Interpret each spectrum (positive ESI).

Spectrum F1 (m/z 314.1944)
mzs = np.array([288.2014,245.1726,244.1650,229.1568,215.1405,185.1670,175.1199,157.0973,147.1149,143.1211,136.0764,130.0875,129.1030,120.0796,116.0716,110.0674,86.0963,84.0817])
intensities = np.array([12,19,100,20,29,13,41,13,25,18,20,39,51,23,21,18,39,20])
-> By mass alone: 129.1030 C6H13N2O+, 116.0716 C5H10NO2+, 86.0963 C5H12N+, 84.0817 C5H10N+. Possible markers: 86.0963 (leucine or isoleucine immonium), 84.0817 (lysine or pipecolate immonium). No confident formula. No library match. Observed at 153 s.

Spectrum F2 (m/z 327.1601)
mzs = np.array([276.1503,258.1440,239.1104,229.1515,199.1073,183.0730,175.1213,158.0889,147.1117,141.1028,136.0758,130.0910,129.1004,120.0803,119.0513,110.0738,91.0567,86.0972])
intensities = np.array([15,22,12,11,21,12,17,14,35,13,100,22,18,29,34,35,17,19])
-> By mass alone: 141.1028 C7H13N2O+, 120.0803 C8H10N+, 86.0972 C5H12N+. Possible markers: 120.0803 (phenylalanine immonium), 86.0972 (leucine or isoleucine immonium). No confident formula. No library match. Observed at 156 s.

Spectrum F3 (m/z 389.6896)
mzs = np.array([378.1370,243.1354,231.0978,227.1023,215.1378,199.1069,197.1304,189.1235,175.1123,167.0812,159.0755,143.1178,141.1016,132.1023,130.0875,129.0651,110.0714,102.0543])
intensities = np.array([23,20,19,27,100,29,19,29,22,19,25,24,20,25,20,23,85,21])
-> By mass alone: 102.0543 C4H8NO2+. No confident formula. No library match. Observed at 157 s.

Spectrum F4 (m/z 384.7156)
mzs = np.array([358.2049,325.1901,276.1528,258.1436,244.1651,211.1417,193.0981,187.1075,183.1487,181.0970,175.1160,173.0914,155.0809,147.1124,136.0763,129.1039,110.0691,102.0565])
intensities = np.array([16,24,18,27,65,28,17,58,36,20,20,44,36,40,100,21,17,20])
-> No confident formula. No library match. Observed at 160 s.

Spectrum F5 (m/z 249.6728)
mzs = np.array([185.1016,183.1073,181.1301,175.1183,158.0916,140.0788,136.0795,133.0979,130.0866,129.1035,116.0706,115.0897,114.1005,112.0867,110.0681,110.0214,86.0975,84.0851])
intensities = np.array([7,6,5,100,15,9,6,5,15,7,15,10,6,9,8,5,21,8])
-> No confident formula. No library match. Observed at 164 s.

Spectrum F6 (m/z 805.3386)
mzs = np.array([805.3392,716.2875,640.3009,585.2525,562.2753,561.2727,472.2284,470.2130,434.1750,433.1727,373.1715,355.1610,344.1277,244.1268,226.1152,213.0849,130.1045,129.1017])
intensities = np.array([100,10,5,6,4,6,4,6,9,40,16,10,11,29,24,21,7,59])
annotation = ["precursor","C29H46N7O12S+ (loss of C3H7NO2)","","","","","","","","","","","","","","","","C6H13N2O+"]
-> Ion formula probably C32H53N8O14S+. Observed at 167 s.

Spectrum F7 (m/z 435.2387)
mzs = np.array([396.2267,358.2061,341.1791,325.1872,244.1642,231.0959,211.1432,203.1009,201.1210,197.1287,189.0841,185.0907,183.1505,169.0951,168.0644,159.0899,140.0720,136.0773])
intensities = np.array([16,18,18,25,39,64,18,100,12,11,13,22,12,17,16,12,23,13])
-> No confident formula. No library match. Observed at 167 s.

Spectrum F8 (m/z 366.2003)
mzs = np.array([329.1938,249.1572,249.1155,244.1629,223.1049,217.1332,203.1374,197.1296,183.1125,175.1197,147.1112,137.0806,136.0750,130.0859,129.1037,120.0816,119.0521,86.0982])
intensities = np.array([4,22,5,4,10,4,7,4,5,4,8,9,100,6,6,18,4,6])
annotation = ["","C14H21N2O2+","","","C11H15N2O3+","C13H17N2O+","C9H19N2O3+","","C9H15N2O2+","","C6H15N2O2+","","C8H10NO+","C6H12NO2+","","C8H10N+","",""]
-> Tentatively Tyr-Leu-Ala, CC(C)CC(NC(=O)C(N)Cc1ccc(O)cc1)C(=O)NC(C)C(=O)O or a related isomer (C18H27N3O5, [M+H]+). Observed at 168 s.
Ranked candidates for C18H27N3O5 [M+H]+: Tyr-Leu-Ala, CC(C)CC(NC(=O)C(N)Cc1ccc(O)cc1)C(=O)NC(C)C(=O)O (0.10); Tyr-Ile-Ala, CCC(C)C(NC(=O)C(N)Cc1ccc(O)cc1)C(=O)NC(C)C(=O)O (0.07); Tyr-Ala-Leu, CC(C)CC(NC(=O)C(C)NC(=O)C(N)Cc1ccc(O)cc1)C(=O)O (0.05); Tyr-Ala-Ile, CCC(C)C(NC(=O)C(C)NC(=O)C(N)Cc1ccc(O)cc1)C(=O)O (0.04); not listed (0.74)

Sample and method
Organism: Mus musculus
MS platform: maXis
Material: ileum
Background: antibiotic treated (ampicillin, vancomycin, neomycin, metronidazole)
Extract: methanol-water (7:3)
Method: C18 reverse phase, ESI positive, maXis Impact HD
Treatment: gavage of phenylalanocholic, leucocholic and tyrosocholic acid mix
Health: healthy
Dataset: Antibiotic Mice All Tissue
MassIVE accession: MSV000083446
